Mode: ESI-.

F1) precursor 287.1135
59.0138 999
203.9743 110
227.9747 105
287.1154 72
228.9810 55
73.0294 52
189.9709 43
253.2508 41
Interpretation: Tentative composition C13H19O7-. (p = 0.56) The spectrum may be mixed. Elutes at 14.6 min. CE 30.
Peaks:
  59.0138 = C2H3O2-
  73.0294 = C3H5O2-
  287.1154 = C13H19O7- (precursor)

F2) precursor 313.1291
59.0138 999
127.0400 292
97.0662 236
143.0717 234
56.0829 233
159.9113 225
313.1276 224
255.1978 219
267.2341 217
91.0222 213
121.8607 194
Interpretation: Tentative composition C15H21O7-. This scan alone may not settle the call. (p = 0.71) The spectrum may be mixed. Elutes at 14.6 min. CE 30.
Peaks:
  59.0138 = C2H3O2-
  97.0662 = C6H9O-
  127.0400 = C6H7O3-
  143.0717 = C7H11O3-
  313.1276 = C15H21O7- (precursor)

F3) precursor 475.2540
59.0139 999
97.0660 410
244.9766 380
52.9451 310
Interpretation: Tentative composition C23H39O10-. This scan alone may not settle the call. (p = 0.83) The spectrum may be mixed. Elutes at 14.6 min. CE 30.
Peaks:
  59.0139 = C2H3O2-
  97.0660 = C6H9O-

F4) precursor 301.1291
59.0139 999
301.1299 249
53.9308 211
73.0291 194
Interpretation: Tentative composition C14H21O7-. (p = 0.77) The spectrum may be mixed. Elutes at 14.6 min. CE 30.
Peaks:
  59.0139 = C2H3O2-
  73.0291 = C3H5O2-
  301.1299 = C14H21O7- (precursor)

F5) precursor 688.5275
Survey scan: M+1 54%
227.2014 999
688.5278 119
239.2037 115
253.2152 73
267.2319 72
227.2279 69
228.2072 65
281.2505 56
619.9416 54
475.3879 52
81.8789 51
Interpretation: Tentative composition C38H75NO7P-. This scan alone may not settle the call. (p = 0.69). Elutes at 14.6 min. CE 30.
Peaks:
  227.2014 = C14H27O2-
  267.2319 = C17H31O2-
  688.5278 = C38H75NO7P- (precursor)

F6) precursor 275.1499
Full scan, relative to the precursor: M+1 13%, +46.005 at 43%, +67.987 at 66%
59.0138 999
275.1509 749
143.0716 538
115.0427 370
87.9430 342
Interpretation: Tentative composition C13H23O6-. (p = 0.85). Elutes at 14.6 min. CE 30.
Peaks:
  59.0138 = C2H3O2-
  143.0716 = C7H11O3-
  275.1509 = C13H23O6- (precursor)

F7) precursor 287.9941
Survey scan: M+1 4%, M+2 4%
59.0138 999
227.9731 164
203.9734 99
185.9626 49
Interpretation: Neutral losses: C2H4O2 to 227.9731. Tentative formulas, best first: C8H8N3O5P2- (score 0.65, explains 88%); C6H11NO8PS- (score 0.25, explains 88%). If right, neutral C8H9N3O5P2, [M-H]-. Under C8H8N3O5P2-: assigned ions: 227.9731 C6H4N3O3P2-, 203.9734 C4H4N3O3P2-, 59.0138 C2H3O2-. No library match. Elutes at 14.6 min. CE 30.

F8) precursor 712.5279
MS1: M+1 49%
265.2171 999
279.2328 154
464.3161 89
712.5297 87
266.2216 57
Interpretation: Tentative composition C40H75NO7P-. Elutes at 14.6 min. CE 30.
Peaks:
  265.2171 = C17H29O2-
  279.2328 = C18H31O2-
  712.5297 = C40H75NO7P- (precursor)

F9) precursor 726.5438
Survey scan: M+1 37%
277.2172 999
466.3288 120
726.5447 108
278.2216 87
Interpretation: Probably PE O-36:3, C41H78NO7P, as [M-H]-. (p = 0.71). Elutes at 14.6 min. CE 30.
Peaks:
  277.2172 = C18H29O2-
  466.3288 = C23H49NO6P-
  726.5447 = C41H77NO7P- (precursor)

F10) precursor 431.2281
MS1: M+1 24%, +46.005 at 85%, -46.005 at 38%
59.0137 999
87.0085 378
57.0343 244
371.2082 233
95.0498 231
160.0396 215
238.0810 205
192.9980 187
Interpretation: Tentative composition C21H35O9-. (p = 0.69). Elutes at 14.6 min. CE 30.
Peaks:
  57.0343 = C3H5O-
  59.0137 = C2H3O2-
  87.0085 = C3H3O3-
  95.0498 = C6H7O-
  192.9980 = C5H5O8-
  371.2082 = C19H31O7- loss of C2H4O2

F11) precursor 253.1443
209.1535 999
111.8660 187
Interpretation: Ion formula C14H21O4-; adduct and structure open. This scan alone may not settle the call. The spectrum may be mixed. Elutes at 14.7 min. CE 30.

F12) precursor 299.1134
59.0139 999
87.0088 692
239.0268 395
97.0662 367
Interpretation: Tentative composition C14H19O7-. (p = 0.90) The spectrum may be mixed. Elutes at 14.7 min. CE 30.
Peaks:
  59.0139 = C2H3O2-
  87.0088 = C3H3O3-
  97.0662 = C6H9O-

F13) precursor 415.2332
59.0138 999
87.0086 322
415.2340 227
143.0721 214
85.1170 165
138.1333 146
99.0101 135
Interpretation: Ion formula C21H35O8-; adduct and structure open. This scan alone may not settle the call. (p = 0.97) The spectrum may be mixed. Elutes at 14.7 min. CE 30.
Peaks:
  59.0138 = C2H3O2-
  87.0086 = C3H3O3-
  143.0721 = C7H11O3-
  415.2340 = C21H35O8- (precursor)

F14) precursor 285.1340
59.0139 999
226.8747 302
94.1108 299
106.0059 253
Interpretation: Tentative composition C14H21O6-. (p = 0.85) The spectrum may be mixed. Elutes at 14.7 min. CE 30.
Peaks:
  59.0139 = C2H3O2-

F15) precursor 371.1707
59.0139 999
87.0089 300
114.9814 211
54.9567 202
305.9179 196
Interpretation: Tentative composition C18H27O8-. (p = 0.90) The spectrum may be mixed. Elutes at 14.7 min. CE 30.
Peaks:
  59.0139 = C2H3O2-
  87.0089 = C3H3O3-

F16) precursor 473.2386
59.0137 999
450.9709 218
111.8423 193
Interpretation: Tentative composition C23H37O10-. Another ion of the same compound would help confirm this. (p = 0.74) The spectrum may be mixed. Elutes at 14.7 min. CE 30.
Peaks:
  59.0137 = C2H3O2-

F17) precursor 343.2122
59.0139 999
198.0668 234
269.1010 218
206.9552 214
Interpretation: Tentative composition C18H31O6-. (p = 0.87) The spectrum may be mixed. Elutes at 14.7 min. CE 30.
Peaks:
  59.0139 = C2H3O2-

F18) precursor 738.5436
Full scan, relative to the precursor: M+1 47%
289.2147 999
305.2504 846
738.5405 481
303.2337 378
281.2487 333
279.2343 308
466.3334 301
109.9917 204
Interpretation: Tentative composition C42H77NO7P-. This scan alone may not settle the call. Elutes at 14.7 min. CE 30.

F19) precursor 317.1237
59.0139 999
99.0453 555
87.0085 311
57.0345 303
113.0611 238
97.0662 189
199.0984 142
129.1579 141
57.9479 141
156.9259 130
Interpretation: Tentative composition C14H21O8-. (p = 0.57) The spectrum may be mixed. Elutes at 14.7 min. CE 30.
Peaks:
  57.0345 = C3H5O-
  59.0139 = C2H3O2-
  87.0085 = C3H3O3-
  97.0662 = C6H9O-
  99.0453 = C5H7O2-
  113.0611 = C6H9O2-
  199.0984 = C10H15O4-

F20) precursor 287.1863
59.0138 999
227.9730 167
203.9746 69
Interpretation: Tentative composition C15H27O5-. Another ion of the same compound would help confirm this. (p = 0.65) The spectrum may be mixed. Elutes at 14.7 min. CE 30.
Peaks:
  59.0138 = C2H3O2-

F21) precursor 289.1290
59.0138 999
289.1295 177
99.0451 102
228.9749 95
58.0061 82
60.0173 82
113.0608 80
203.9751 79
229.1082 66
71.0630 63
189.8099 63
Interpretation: Tentative composition C13H21O7-. (p = 0.80) The spectrum may be mixed. Elutes at 14.7 min. CE 30.
Peaks:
  59.0138 = C2H3O2-
  99.0451 = C5H7O2-
  113.0608 = C6H9O2-
  229.1082 = C11H17O5- loss of C2H4O2
  289.1295 = C13H21O7- (precursor)

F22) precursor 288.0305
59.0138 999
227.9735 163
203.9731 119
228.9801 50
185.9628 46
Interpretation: Tentative formulas, best first: C11H12Cl2N3O2- (score 0.66, explains 77%). If right, neutral C11H13Cl2N3O2, [M-H]-. Under C11H12Cl2N3O2-: main product ions: 227.9735 C8H4Cl2N3O-, 203.9731 C6H4Cl2N3O-, 185.9628 C6H2Cl2N3-, 59.0138 C2H3O2-. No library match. The spectrum may be mixed. Elutes at 14.7 min. CE 30.

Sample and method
Species: Caenorhabditis elegans
Acquired on: Thermo Orbitrap ID-X Tribrid
Preparation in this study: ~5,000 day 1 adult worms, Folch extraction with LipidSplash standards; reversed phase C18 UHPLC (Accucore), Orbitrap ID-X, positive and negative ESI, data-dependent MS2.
Run details: genotype: wild type; material: whole worms (day 1 adults); method: negative mode lipidomics, C18; medium: NGM plates with OP50, 51 mM NaCl; time: day 1 adult
Title: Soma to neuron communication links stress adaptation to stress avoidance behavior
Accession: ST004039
